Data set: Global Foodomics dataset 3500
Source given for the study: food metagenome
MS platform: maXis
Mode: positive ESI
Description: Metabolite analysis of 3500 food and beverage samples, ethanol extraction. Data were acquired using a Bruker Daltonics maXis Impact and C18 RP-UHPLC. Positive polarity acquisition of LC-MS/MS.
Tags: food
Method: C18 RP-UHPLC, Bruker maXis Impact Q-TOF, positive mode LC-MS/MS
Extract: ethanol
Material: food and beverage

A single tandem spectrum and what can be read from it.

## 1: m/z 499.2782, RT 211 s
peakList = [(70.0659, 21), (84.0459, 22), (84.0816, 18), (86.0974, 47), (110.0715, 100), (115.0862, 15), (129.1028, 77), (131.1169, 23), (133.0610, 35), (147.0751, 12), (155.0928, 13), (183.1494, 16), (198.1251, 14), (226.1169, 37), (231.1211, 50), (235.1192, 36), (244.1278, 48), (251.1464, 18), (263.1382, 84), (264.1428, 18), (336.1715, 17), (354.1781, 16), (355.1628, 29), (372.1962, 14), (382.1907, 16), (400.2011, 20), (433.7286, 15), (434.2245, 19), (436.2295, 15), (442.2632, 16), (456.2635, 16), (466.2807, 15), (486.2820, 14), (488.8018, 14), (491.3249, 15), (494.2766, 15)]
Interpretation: Low-mass fragments fit 155.0928 C6H11N4O+, 129.1028 C6H13N2O+, 115.0862 C5H11N2O+, 110.0715 C5H8N3+. No formula scored well. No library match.
